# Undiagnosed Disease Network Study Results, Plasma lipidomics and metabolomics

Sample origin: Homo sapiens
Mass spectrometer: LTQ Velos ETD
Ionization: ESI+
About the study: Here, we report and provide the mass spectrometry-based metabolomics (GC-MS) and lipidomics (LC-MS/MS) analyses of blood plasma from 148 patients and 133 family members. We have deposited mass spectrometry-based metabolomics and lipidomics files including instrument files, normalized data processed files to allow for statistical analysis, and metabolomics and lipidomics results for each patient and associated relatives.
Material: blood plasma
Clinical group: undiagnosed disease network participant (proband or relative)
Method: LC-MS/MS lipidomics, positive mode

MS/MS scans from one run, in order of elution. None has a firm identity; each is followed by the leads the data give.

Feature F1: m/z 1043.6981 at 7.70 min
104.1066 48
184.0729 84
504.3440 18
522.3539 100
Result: Composition C52H105N2O14P2+; not identified further. (p = 0.99)

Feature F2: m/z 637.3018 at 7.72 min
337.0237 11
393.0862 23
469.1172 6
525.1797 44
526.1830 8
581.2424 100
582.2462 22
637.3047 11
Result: Losses from the precursor: C4H8 to 581.2424. Tentative composition C33H51O8P2+. (p = 0.58).
Possible structures for C33H50O8P2 [M+H]+ (probability): CC(C)(C)c1ccc(OP2(=O)OCC3(CO2)COP(=O)(Oc2ccc(C(C)(C)C)cc2C(C)(C)C)OC3)c(C(C)(C)C)c1: 47%; none of these: 53%

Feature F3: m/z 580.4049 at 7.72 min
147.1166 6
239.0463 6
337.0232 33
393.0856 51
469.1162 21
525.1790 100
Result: Tentative composition C28H59N3O7P+. A better scan would help confirm this. Much of the strong signal is not assigned to this ion.

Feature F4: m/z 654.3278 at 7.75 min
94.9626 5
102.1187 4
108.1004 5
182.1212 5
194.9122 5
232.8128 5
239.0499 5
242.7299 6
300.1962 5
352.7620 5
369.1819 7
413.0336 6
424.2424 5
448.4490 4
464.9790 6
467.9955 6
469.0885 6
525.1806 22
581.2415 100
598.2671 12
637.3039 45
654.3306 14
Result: Losses from the precursor: NH3 to 637.3039, C4H8 to 598.2671. Tentative composition C33H54NO8P2+. (p = 0.58).
Possible structures for C33H50O8P2 [M+NH4]+ (probability): CC(C)(C)c1ccc(OP2(=O)OCC3(CO2)COP(=O)(Oc2ccc(C(C)(C)C)cc2C(C)(C)C)OC3)c(C(C)(C)C)c1: 33%; none of these: 67%

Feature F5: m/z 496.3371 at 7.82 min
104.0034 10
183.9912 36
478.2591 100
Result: Tentative composition C24H51NO7P+. May be an in-source fragment. Much of the strong signal is not assigned to this ion.

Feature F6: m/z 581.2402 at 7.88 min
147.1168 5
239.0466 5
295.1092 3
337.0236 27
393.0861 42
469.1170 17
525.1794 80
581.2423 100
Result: Losses from the precursor: C4H8 to 525.1794. By mass alone: 147.1168 C11H15+. Formula: undetermined. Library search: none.

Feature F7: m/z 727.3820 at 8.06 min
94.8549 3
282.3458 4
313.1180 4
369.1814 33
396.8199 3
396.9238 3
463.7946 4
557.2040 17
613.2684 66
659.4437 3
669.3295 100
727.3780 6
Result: Tentative formulas, best first: C32H59N2O16+ (69% of fragment height). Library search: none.

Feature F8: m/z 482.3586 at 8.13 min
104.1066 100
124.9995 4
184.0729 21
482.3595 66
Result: Likely the lipid LPC O-16:0 (C24H52NO6P, [M+H]+). (p = 0.84)

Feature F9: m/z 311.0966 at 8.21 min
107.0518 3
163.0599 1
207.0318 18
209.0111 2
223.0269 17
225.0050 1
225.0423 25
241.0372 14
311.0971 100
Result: Likely siloxane background ion. (p = 0.95)

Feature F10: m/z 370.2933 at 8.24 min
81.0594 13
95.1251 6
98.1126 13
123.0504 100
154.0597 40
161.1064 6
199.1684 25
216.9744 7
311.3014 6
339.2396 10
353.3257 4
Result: Tentative composition C21H40NO4+. Much of the strong signal is not assigned to this ion.

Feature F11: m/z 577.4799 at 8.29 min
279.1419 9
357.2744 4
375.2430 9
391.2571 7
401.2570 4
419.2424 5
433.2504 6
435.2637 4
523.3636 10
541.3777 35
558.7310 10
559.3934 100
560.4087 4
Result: Composition C36H65O5+; not identified further. A better scan would help confirm this. Much of the strong signal is not assigned to this ion.

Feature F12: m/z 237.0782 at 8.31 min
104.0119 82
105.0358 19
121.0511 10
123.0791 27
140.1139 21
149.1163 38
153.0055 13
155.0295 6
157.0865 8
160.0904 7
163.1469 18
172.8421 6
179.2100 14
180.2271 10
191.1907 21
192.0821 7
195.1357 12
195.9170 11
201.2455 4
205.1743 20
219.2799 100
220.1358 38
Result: Losses from the precursor: C5H8O4 to 105.0358. By mass alone: 149.1163 C7H17O3+. Formula: undetermined. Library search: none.

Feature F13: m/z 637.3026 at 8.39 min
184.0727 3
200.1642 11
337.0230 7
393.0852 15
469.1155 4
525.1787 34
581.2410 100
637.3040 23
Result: Losses from the precursor: C4H8 to 581.2410. [M+H]+ of C33H50O8P2; best candidate, uncertain: CC(C)(C)c1ccc(OP2(=O)OCC3(CO2)COP(=O)(Oc2ccc(C(C)(C)C)cc2C(C)(C)C)OC3)c(C(C)(C)C)c1. A better scan would help confirm this. (p = 0.57).
Possible structures for C33H50O8P2 [M+H]+ (probability): CC(C)(C)c1ccc(OP2(=O)OCC3(CO2)COP(=O)(Oc2ccc(C(C)(C)C)cc2C(C)(C)C)OC3)c(C(C)(C)C)c1: 57%; none of these: 43%

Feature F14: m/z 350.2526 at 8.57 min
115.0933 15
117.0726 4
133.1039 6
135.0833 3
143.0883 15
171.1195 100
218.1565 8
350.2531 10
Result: Tentative formulas, best first: C18H40NOS2+ (82% of fragment height). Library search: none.

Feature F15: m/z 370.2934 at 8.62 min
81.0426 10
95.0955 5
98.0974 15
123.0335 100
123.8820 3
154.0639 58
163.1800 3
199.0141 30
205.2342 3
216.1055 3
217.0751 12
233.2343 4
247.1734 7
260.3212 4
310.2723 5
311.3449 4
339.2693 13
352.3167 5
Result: Tentative composition C21H40NO4+.

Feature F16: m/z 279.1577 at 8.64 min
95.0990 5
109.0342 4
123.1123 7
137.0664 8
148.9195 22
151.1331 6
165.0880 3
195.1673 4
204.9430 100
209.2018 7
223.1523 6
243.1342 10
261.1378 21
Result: Composition C16H23O4+; not identified further. A better scan would help confirm this. Much of the strong signal is not assigned to this ion.

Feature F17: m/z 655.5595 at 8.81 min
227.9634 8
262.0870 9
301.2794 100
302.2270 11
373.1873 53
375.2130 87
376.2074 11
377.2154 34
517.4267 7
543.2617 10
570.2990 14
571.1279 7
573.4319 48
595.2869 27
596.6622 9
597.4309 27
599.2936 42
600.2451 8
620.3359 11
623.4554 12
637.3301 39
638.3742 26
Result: Tentative composition C38H75N2O6+. A better scan would help confirm this.

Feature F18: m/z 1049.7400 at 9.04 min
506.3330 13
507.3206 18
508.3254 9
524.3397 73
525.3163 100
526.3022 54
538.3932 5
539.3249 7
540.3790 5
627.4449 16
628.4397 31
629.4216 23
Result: Tentative composition C52H109N2O14P2+. What was isolated is the M+2 isotope of that ion.

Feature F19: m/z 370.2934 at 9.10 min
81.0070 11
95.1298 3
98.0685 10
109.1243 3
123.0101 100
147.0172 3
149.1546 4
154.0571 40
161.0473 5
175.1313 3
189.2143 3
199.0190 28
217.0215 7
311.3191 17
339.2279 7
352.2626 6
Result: Tentative composition C21H40NO4+. A better scan would help confirm this.

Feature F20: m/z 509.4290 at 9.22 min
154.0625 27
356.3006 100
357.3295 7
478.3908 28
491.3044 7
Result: Tentative formulas, best first: C30H57N2O4+ (44% of fragment height). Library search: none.

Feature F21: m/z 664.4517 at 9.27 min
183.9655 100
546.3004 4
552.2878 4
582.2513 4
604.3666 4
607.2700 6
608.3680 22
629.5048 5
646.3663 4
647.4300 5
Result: Tentative composition C34H67NO9P+. A better scan would help confirm this.

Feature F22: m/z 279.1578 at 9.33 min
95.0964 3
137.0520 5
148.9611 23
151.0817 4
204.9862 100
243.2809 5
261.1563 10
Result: Composition C16H23O4+; not identified further. A better scan would help confirm this. Much of the strong signal is not assigned to this ion.
